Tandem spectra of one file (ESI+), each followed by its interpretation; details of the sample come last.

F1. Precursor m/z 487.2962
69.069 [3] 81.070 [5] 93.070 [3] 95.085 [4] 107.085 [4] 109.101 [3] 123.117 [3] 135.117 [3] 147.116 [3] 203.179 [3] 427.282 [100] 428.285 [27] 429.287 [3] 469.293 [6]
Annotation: Ion C27H44NaO6+, likely [M+Na]+ of C27H44O6; structure open. This ion alone may not settle the call. RT 9.9 min.
Assigned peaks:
- 81.070 = C6H9+
- 107.085 = C8H11+
- 427.282 = C25H40NaO4+ (C2H4O2 lost)
- 469.293 = C27H42NaO5+ (H2O lost)

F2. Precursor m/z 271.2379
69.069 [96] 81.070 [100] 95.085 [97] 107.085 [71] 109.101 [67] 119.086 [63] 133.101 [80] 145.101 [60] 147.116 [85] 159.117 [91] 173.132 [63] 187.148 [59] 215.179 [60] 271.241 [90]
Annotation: Best ion formula, uncertain: C20H31+. RT 9.9 min.
Assigned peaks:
- 69.069 = C5H9+
- 81.070 = C6H9+ (C14H22 lost)
- 95.085 = C7H11+ (C13H20 lost)
- 107.085 = C8H11+ (C12H20 lost)
- 109.101 = C8H13+ (C12H18 lost)
- 119.086 = C9H11+ (C11H20 lost)
- 133.101 = C10H13+ (C10H18 lost)
- 145.101 = C11H13+ (C9H18 lost)
- 147.116 = C11H15+ (C9H16 lost)
- 159.117 = C12H15+ (C8H16 lost)
- 173.132 = C13H17+ (C7H14 lost)
- 187.148 = C14H19+ (C6H12 lost)
- 215.179 = C16H23+ (C4H8 lost)
- 271.241 = C20H31+ (precursor)

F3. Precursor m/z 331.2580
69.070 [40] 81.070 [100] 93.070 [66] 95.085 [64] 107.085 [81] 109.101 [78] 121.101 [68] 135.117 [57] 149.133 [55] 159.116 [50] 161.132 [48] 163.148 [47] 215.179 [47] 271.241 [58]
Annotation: Ion C22H35O2+, likely [M+H]+ of C22H34O2; structure open. RT 9.5 min.
Assigned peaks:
- 69.070 = C5H9+
- 81.070 = C6H9+
- 93.070 = C7H9+
- 95.085 = C7H11+
- 107.085 = C8H11+
- 109.101 = C8H13+
- 121.101 = C9H13+
- 135.117 = C10H15+ (C12H20O2 lost)
- 149.133 = C11H17+ (C11H18O2 lost)
- 159.116 = C12H15+ (C10H20O2 lost)
- 161.132 = C12H17+ (C10H18O2 lost)
- 163.148 = C12H19+ (C10H16O2 lost)
- 215.179 = C16H23+ (C6H12O2 lost)
- 271.241 = C20H31+ (C2H4O2 lost)

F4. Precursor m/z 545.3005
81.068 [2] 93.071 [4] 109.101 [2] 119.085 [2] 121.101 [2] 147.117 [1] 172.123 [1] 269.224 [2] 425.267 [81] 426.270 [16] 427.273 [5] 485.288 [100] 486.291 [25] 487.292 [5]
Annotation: Best ion formula, uncertain: C29H46NaO8+. RT 9.6 min.
Ranked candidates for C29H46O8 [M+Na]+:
- COC(=O)CCC(C)C1CCC2C3C(O)C(O)C4CC(OC(C)=O)CCC4(C)C3CC(OC(C)=O)C12C 14%
- COCOC1CCC2(C)C(C1)CC(OC(C)=O)C1C2CC(OC(C)=O)C2(C)C1CCC2C1(C)OCCO1 6%
- COC(=O)CCC(C)C1CCC2C3C(OC(C)=O)CC4CC(O)CC(O)C4(C)C3CC(OC(C)=O)C12C 5%
- COC(=O)CCC(C)C1(O)CCC2C3C(OC(C)=O)CC4(O)CC(OC(C)=O)CCC4(C)C3CCC21C 4%
- something else 71%
Assigned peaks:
- 485.288 = C27H42NaO6+ (C2H4O2 lost)

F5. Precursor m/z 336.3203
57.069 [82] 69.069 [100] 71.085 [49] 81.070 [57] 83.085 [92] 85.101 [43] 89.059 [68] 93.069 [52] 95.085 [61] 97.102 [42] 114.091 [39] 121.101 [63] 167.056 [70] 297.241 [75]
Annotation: Small ions: 121.101 C9H13+, 97.102 C7H13+, 95.085 C7H11+, 93.069 C7H9+, 89.059 C4H9O2+, 85.101 C6H13+, 83.085 C6H11+, 81.070 C6H9+, 71.085 C5H11+, 69.069 C5H9+, 57.069 C4H9+. Often a marker: 89.059 (polyethylene glycol unit); isomers are possible. RT 9.7 min.

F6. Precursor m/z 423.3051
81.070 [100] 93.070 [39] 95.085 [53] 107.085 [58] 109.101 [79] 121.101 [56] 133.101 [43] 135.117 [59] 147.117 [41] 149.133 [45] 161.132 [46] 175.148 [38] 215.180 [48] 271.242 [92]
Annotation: Candidate ion formulas, none certain: C25H43O5+ (100% of fragment height). Small ions: 161.132 C12H17+, 149.133 C11H17+, 147.117 C11H15+, 135.117 C10H15+, 133.101 C10H13+, 121.101 C9H13+, 109.101 C8H13+, 107.085 C8H11+, 95.085 C7H11+, 93.070 C7H9+, 81.070 C6H9+. RT 9.5 min.

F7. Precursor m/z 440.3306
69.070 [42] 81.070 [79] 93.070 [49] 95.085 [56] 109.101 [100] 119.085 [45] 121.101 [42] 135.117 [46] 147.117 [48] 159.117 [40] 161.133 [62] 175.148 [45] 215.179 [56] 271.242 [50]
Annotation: Candidate ion formulas, none certain: C29H46NS+ (96% of fragment height). Small ions: 161.133 C12H17+, 159.117 C12H15+, 147.117 C11H15+, 135.117 C10H15+, 121.101 C9H13+, 119.085 C9H11+, 109.101 C8H13+, 95.085 C7H11+, 93.070 C7H9+, 81.070 C6H9+, 69.070 C5H9+. RT 9.3 min.

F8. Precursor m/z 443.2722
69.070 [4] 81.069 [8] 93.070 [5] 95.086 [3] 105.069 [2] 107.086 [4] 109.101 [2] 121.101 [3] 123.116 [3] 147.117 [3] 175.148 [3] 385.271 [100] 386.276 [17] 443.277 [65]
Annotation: Best ion formula, uncertain: C25H40NaO5+. RT 9.7 min.
Assigned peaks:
- 81.069 = C6H9+
- 93.070 = C7H9+
- 107.086 = C8H11+
- 443.277 = C25H40NaO5+ (precursor)

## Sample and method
Source: Taonia atomaria
MS platform: LCMS q-Tof
Preparation in this study: Fronds dipped 5 s in methanol; UHPLC (Kinetex phenylhexyl) with Bruker QToF Impact II, positive ESI; XCMS processing.
Sample metadata: material: algal surface extract; extract: methanol, 5 s dip
Dataset: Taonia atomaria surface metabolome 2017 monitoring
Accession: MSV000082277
